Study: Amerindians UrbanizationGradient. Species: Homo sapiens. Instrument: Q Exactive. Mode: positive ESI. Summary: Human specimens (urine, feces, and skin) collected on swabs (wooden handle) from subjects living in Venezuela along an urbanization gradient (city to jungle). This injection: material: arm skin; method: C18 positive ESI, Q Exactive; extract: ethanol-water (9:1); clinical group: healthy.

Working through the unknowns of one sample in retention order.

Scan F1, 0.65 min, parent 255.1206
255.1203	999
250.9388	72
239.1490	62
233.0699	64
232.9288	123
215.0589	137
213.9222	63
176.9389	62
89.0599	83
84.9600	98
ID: Ion C11H20NaO5+, likely [M+Na]+ of C11H20O5; structure open.

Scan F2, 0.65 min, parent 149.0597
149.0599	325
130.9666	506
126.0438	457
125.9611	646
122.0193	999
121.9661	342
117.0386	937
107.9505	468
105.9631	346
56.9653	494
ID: Best ion formula, uncertain: C9H9O2+. Much of the strong signal is not assigned to this ion.

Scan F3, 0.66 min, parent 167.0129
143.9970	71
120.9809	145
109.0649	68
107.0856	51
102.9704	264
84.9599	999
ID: Reads as inorganic or metal-containing ion.

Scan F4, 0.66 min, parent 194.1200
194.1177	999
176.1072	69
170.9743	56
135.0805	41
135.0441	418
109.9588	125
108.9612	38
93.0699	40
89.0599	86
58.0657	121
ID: Low-mass fragments fit 89.0599 C4H9O2+, 58.0657 C3H8N+. Commonly read as 89.0599 (polyethylene glycol unit), though other structures fit.

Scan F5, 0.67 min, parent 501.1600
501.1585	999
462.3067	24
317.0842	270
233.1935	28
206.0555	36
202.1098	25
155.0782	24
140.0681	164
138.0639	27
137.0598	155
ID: Ion C20H30NaO13+, likely [M+Na]+ of C20H30O13; structure open. This scan alone may not settle the call.
Peak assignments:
- 137.0598 = C8H9O2+
- 206.0555 = C9H11NaO4+•
- 317.0842 = C11H18NaO9+
- 501.1585 = C20H30NaO13+ precursor

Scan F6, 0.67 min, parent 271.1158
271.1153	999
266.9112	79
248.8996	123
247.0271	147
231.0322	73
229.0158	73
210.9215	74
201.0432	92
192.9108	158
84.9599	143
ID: Best ion formula, uncertain: C11H20NaO6+. This scan alone may not settle the call.

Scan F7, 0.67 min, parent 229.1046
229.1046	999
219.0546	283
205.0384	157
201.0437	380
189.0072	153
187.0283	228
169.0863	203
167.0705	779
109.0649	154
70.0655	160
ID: Low-mass fragments fit 70.0655 C4H8N+. Commonly read as 70.0655 (proline immonium), though other structures fit.

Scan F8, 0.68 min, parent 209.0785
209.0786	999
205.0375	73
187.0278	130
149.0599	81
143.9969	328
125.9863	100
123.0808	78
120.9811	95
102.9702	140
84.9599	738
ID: Best ion formula, uncertain: C9H14NaO4+. This ion alone may not settle the call. Much of the strong signal is not assigned to this ion.

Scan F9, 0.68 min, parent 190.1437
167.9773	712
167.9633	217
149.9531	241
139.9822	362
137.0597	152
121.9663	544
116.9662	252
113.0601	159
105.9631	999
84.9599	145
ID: Ion formula C9H20NO3+; adduct and structure open. This scan alone may not settle the call. Much of the strong signal is not assigned to this ion.

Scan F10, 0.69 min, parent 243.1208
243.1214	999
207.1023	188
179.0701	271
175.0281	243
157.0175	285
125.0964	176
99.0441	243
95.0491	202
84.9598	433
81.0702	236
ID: Best ion formula, uncertain: C10H20NaO5+. This ion alone may not settle the call.

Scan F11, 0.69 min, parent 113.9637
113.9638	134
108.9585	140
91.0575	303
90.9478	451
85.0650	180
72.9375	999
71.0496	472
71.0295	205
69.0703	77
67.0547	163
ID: No annotation.

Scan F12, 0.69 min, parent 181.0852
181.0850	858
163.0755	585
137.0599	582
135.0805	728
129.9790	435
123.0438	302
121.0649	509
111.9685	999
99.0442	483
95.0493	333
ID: Ion C10H13O3+, likely [M+H]+ of C10H12O3; structure open.
Peak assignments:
- 95.0493 = C6H7O+
- 99.0442 = C5H7O2+
- 121.0649 = C8H9O+
- 123.0438 = C7H7O2+
- 135.0805 = C9H11O+
- 137.0599 = C8H9O2+
- 163.0755 = C10H11O2+
- 181.0850 = C10H13O3+ precursor

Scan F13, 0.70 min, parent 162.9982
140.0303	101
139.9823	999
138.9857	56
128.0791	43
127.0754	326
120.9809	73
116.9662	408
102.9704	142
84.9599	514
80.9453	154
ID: Reads as inorganic or metal-containing ion. This scan alone may not settle the call.

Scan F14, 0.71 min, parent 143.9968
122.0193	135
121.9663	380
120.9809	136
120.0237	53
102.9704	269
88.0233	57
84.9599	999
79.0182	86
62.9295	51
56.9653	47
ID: Reads as inorganic or metal-containing ion.

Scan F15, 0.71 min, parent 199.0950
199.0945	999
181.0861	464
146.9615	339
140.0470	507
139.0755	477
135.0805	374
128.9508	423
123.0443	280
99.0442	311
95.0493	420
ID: Low-mass fragments fit 123.0443 C7H7O2+, 99.0442 C5H7O2+, 95.0493 C6H7O+.
